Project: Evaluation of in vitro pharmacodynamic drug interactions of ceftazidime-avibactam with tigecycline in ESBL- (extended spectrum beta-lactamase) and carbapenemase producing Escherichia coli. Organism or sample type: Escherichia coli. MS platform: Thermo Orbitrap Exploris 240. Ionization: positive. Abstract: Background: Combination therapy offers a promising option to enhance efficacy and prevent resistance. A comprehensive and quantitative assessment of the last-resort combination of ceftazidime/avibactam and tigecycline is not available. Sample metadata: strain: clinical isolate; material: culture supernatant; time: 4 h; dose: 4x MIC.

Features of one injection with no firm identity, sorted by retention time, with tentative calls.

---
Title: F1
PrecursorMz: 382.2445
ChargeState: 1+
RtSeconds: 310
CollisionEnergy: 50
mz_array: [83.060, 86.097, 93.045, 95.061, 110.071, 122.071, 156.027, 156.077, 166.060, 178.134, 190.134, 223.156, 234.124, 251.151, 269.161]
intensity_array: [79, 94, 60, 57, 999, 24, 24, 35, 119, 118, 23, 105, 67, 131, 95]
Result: Tentatively CCC(C)C(N)C(=O)NC(Cc1cnc[nH]1)C(=O)NC(CC(C)C)C(=O)O or a related isomer (C18H31N5O4, [M+H]+). Class: Polypeptides.
Candidates for C18H31N5O4 [M+H]+, with the chance of each: CC(C)CC(N)C(=O)NC(Cc1cnc[nH]1)C(=O)NC(CC(C)C)C(=O)O, p=15%; CCC(C)C(NC(=O)C(Cc1cnc[nH]1)NC(=O)C(N)CC(C)C)C(=O)O, p=9%; CCC(C)C(N)C(=O)NC(Cc1cnc[nH]1)C(=O)NC(CC(C)C)C(=O)O, p=5%; CCC(C)C(N)C(=O)NC(Cc1cnc[nH]1)C(=O)NC(C(=O)O)C(C)CC, p=4%; none of these, p=67%
Peaks: 83.060 C4H7N2+; 86.097 C5H12N+; 93.045 C5H5N2+; 95.061 C5H7N2+; 110.071 C5H8N3+; 166.060 C7H8N3O2+; 178.134 C10H16N3+; 223.156 C11H19N4O+; 234.124 C12H16N3O2+; 251.151 C12H19N4O2+; 269.161 C12H21N4O3+

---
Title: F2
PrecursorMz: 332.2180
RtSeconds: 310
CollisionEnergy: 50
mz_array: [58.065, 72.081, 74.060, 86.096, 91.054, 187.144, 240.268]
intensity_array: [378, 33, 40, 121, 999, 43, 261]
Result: Ion C15H30N3O5+, likely [M+H]+ of C15H29N3O5; structure open. A better scan would help confirm this. The spectrum may be mixed.
Candidates for C15H29N3O5 [M+H]+, with the chance of each: Ile-Thr-Val, CCC(C)C(N)C(=O)NC(C(=O)NC(C(=O)O)C(C)C)C(C)O, p=45%; Leu-Thr-Val, CC(C)CC(N)C(=O)NC(C(=O)NC(C(=O)O)C(C)C)C(C)O, p=7%; none of these, p=48%
Peaks: 58.065 C3H8N+; 74.060 C3H8NO+; 86.096 C5H12N+; 91.054 C7H7+; 187.144 C9H19N2O2+

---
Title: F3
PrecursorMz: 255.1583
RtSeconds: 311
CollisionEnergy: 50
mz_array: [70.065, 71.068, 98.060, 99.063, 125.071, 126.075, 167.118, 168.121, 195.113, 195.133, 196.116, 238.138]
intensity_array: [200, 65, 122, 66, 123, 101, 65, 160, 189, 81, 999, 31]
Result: Fragments with one fitting formula: 70.065 C4H8N+. Often a marker: 70.065 (proline immonium); isomers are possible. No formula scored well. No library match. The spectrum may be mixed.

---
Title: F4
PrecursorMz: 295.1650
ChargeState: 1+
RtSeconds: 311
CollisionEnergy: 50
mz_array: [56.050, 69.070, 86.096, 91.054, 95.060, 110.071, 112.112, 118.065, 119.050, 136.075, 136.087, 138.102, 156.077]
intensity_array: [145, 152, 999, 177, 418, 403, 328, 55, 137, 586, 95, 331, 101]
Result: [M+H]+ of C15H22N2O4; probably H-Leu-Tyr-OH, CC(C)CC(N)C(=O)NC(Cc1ccc(O)cc1)C(=O)O or a near isomer.
Candidates for C15H22N2O4 [M+H]+, with the chance of each: H-Leu-Tyr-OH, CC(C)CC(N)C(=O)NC(Cc1ccc(O)cc1)C(=O)O, p=29%; Ile-Tyr, CCC(C)C(N)C(=O)NC(Cc1ccc(O)cc1)C(=O)O, p=14%; none of these, p=57%
Peaks: 56.050 C3H6N+; 69.070 C5H9+; 86.096 C5H12N+; 91.054 C7H7+; 95.060 C5H7N2+; 112.112 C7H14N+; 118.065 C8H8N+; 119.050 C8H7O+; 136.075 C8H10NO+

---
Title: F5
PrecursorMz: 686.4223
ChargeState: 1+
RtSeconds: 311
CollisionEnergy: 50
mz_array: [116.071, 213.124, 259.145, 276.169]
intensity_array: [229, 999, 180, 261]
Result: Tentative composition C35H56N7O7+.
Peaks: 116.071 C5H10NO2+; 213.124 C10H17N2O3+; 259.145 C15H19N2O2+; 276.169 C13H20N6O+•

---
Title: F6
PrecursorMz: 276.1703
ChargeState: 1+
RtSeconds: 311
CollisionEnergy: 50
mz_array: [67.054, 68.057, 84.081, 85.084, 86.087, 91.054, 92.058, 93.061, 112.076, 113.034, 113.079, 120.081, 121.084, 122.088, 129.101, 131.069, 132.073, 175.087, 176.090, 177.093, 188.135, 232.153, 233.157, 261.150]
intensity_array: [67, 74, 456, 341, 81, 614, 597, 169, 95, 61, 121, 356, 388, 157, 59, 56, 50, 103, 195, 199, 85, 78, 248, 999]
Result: Tentative composition C15H22N3O2+.
Peaks: 67.054 C5H7+; 84.081 C5H10N+; 91.054 C7H7+; 112.076 C6H10NO+; 113.034 C4H5N2O2+; 120.081 C8H10N+; 175.087 C10H11N2O+

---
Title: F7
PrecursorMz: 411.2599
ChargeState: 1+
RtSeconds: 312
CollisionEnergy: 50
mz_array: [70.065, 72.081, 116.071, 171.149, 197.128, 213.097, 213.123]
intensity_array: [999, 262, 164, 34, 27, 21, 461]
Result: Tentatively CC(C)C(N)C(=O)NC(C(=O)N1CCCC1C(=O)N1CCCC1C(=O)O)C(C)C or a related isomer (C20H34N4O5, [M+H]+).
Candidates for C20H34N4O5 [M+H]+, with the chance of each: CC(C)C(N)C(=O)NC(C(=O)N1CCCC1C(=O)N1CCCC1C(=O)O)C(C)C, p=56%; none of these, p=44%
Peaks: 70.065 C4H8N+; 72.081 C4H10N+; 116.071 C5H10NO2+; 213.123 C10H17N2O3+

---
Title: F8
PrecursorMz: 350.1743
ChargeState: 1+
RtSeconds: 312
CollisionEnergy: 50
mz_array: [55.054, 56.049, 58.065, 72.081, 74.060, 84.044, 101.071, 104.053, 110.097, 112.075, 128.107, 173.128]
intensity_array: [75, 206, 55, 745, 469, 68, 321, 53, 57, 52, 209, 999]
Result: Tentatively Thr-Val-Met, CSCCC(NC(=O)C(NC(=O)C(N)C(C)O)C(C)C)C(=O)O or a related isomer (C14H27N3O5S, [M+H]+).
Candidates for C14H27N3O5S [M+H]+, with the chance of each: Thr-Val-Met, CSCCC(NC(=O)C(NC(=O)C(N)C(C)O)C(C)C)C(=O)O, p=68%; Val-Thr-Met, CSCCC(NC(=O)C(NC(=O)C(N)C(C)C)C(C)O)C(=O)O, p=5%; none of these, p=27%
Peaks: 55.054 C4H7+; 56.049 C3H6N+; 58.065 C3H8N+; 72.081 C4H10N+; 74.060 C3H8NO+; 84.044 C4H6NO+; 101.071 C4H9N2O+; 104.053 C4H10NS+; 110.097 C7H12N+; 112.075 C6H10NO+; 128.107 C7H14NO+; 173.128 C8H17N2O2+
